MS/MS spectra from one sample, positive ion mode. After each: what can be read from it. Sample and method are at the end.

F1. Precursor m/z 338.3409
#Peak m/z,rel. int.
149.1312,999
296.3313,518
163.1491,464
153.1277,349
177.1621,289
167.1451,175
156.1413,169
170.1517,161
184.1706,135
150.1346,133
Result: Composition C22H44NO+; not identified further. A better scan would help confirm this. It comes off at 11.7 min.

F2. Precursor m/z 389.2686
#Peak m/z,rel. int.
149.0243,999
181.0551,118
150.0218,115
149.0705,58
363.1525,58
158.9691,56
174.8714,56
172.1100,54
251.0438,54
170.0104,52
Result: Best ion formula, uncertain: C24H37O4+. Likely class: Benzene and substituted derivatives. Confidence 0.54. It comes off at 10.4 min.
Structure candidates for C24H36O4 [M+H]+, most likely first: 2-hexadec-15-enoxycarbonylbenzoic acid, C=CCCCCCCCCCCCCCCOC(=O)c1ccccc1C(=O)O: 0.15; 2-[(E)-hexadec-1-enoxy]carbonylbenzoic acid, CCCCCCCCCCCCCCC=COC(=O)c1ccccc1C(=O)O: 0.06; 2-[(E)-hexadec-8-enoxy]carbonylbenzoic acid, CCCCCCCC=CCCCCCCCOC(=O)c1ccccc1C(=O)O: 0.05; 2-[(E)-hexadec-10-enoxy]carbonylbenzoic acid, CCCCCC=CCCCCCCCCCOC(=O)c1ccccc1C(=O)O: 0.05; 2-[(E)-hexadec-9-enoxy]carbonylbenzoic acid, CCCCCCC=CCCCCCCCCOC(=O)c1ccccc1C(=O)O: 0.04; not listed: 0.65
Fragment ions: 149.0243: C8H5O3+

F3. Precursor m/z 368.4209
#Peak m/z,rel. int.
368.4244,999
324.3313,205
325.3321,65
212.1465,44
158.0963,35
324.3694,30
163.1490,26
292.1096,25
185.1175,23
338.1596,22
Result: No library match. No formula scored well. Low-mass fragments fit 163.1490 C12H19+, 158.0963 C11H12N+. It comes off at 13.6 min.

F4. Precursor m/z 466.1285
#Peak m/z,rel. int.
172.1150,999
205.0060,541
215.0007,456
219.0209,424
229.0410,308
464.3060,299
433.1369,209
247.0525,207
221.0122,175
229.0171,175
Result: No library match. Tentative formulas, best first: C20H24N3O8S+ 0.20. It comes off at 13.4 min.

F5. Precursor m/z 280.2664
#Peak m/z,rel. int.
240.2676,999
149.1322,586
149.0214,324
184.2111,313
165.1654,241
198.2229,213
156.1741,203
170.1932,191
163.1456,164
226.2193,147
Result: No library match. No formula scored well. It comes off at 10.1 min.

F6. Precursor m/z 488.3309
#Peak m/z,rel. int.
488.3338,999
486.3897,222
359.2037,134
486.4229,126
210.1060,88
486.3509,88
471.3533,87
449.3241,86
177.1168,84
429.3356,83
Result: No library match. No formula scored well. It comes off at 12.0 min.

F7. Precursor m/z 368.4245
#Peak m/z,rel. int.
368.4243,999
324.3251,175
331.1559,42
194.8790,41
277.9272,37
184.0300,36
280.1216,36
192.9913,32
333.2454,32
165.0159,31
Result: Best ion formula, uncertain: C25H54N+. It comes off at 10.3 min.

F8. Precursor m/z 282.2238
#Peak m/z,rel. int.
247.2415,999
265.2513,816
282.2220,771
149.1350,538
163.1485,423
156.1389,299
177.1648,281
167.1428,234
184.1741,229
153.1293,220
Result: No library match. No formula scored well. Low-mass fragments fit 163.1485 C12H19+. It comes off at 10.6 min.

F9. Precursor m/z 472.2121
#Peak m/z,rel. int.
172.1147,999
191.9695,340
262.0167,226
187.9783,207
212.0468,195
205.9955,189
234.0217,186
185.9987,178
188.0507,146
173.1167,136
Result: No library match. Tentative formulas, best first: C21H34N3O7S+ 0.09. It comes off at 10.9 min.

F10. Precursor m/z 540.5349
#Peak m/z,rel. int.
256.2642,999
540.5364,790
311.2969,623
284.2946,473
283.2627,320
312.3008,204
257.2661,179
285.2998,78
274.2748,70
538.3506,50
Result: Composition C34H70NO3+; not identified further. A better scan would help confirm this. Confidence 0.97. It comes off at 11.2 min.
Fragment ions: 540.5364: C34H70NO3+ precursor; 284.2946: C18H38NO+; 283.2627: C18H35O2+; 274.2748: C16H36NO2+; 256.2642: C16H34NO+

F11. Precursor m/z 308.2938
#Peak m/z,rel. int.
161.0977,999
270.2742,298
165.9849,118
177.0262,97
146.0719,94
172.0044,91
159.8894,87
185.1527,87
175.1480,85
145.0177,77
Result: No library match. No formula scored well. It comes off at 10.3 min.

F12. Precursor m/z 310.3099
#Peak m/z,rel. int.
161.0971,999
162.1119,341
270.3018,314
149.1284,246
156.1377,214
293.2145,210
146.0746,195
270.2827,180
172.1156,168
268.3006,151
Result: Best ion formula, uncertain: C20H40NO+. Much of the strong signal is not assigned to this ion. It comes off at 11.0 min.

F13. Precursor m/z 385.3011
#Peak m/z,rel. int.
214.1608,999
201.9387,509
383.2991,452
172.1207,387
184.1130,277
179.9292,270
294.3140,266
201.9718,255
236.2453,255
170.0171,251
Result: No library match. No formula scored well. It comes off at 11.8 min.

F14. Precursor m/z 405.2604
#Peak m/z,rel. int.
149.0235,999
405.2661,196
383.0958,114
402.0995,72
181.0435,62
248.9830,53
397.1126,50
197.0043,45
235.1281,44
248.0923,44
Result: Best ion formula, uncertain: C24H37O5+. A better scan would help confirm this. Confidence 0.77. It comes off at 10.0 min.
Fragment ions: 405.2661: C24H37O5+ precursor; 149.0235: C8H5O3+

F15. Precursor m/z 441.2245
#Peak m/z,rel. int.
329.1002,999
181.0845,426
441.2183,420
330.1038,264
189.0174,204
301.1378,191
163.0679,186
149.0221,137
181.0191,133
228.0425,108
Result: Best ion formula, uncertain: C24H34NaO6+. Confidence 0.69. It comes off at 10.3 min.
Fragment ions: 329.1002: C16H18NaO6+; 228.0425: C13H8O4+•; 181.0845: C8H14NaO3+; 149.0221: C8H5O3+

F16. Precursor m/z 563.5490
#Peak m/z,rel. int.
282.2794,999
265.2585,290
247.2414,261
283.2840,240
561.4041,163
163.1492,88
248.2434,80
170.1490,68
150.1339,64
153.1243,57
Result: Possibly a dimer of the ion at 282.2794. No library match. Tentative formulas, best first: C36H71N2O2+ 0.11. It comes off at 10.0 min.

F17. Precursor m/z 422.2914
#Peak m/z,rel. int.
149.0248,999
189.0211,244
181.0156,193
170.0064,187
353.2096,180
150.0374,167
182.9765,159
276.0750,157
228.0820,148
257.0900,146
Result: Best ion formula, uncertain: C24H40NO5+. Much of the strong signal is not assigned to this ion. It comes off at 10.3 min.

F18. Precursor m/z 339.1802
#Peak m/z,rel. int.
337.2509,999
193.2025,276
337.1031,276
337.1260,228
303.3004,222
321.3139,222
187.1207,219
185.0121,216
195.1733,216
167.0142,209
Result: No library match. No formula scored well. It comes off at 10.9 min.

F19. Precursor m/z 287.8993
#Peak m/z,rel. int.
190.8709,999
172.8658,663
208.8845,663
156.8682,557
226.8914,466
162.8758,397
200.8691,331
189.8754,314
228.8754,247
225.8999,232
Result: Likely inorganic or metal-containing ion. A better scan would help confirm this. Confidence 0.77. It comes off at 14.9 min.

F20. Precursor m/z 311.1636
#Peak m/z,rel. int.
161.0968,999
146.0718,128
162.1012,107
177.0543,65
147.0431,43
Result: Likely Avobenzone, COc1ccc(C(=O)CC(=O)c2ccc(C(C)(C)C)cc2)cc1 (C20H22O3, [M+H]+). Confidence 0.89. It comes off at 10.0 min.
Structure candidates for C20H22O3 [M+H]+, most likely first: Avobenzone, COc1ccc(C(=O)CC(=O)c2ccc(C(C)(C)C)cc2)cc1: 0.89; not listed: 0.11
Fragment ions: 177.0543: C10H9O3+; 161.0968: C11H13O+; 147.0431: C9H7O2+; 146.0718: C10H10O+•

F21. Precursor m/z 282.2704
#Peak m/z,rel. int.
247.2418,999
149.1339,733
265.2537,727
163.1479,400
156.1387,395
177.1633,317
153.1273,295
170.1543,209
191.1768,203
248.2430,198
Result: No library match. No formula scored well. It comes off at 11.6 min.

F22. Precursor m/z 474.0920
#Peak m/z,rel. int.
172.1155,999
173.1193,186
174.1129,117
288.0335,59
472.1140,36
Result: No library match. No formula scored well. Low-mass fragments fit 174.1129 C8H16NO3+. It comes off at 12.6 min.

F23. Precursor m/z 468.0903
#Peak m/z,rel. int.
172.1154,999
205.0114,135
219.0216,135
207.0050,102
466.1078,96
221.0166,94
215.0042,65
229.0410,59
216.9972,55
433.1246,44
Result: Tentatively Cc1ccc2[nH]c(C)c(CCNC(=O)c3cc(S(=O)(=O)N(C)C)c(Cl)cc3Cl)c2c1 or a related isomer (C21H23Cl2N3O3S, [M+H]+). Confidence 0.58. It comes off at 13.1 min.
Fragment ions: 216.9972: C5H11Cl2N2OS+; 172.1154: C9H18NS+

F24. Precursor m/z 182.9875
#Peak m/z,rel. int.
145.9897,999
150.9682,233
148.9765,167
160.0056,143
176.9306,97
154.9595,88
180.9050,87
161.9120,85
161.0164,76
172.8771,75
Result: Best ion formula, uncertain: C9H4NaOS+. A better scan would help confirm this. Much of the strong signal is not assigned to this ion. It comes off at 15.0 min.

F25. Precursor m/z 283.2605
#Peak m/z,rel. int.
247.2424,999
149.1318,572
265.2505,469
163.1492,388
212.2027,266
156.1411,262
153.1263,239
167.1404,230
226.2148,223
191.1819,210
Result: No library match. No formula scored well. Losses from the precursor: H2O to 265.2505. It comes off at 10.9 min.

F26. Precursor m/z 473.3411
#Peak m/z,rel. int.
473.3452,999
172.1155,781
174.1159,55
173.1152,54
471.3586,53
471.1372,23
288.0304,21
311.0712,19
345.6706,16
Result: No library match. Tentative formulas, best first: C25H49N2O4S+ 0.11. It comes off at 11.6 min.

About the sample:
Medium: 10% cheese curd agar
Run type: medium control
Extract: acetonitrile
Method: Bruker compact qTOF, 90% methanol
Project: 20200311 Pseudomonas psychrophila sp JB418 MS2
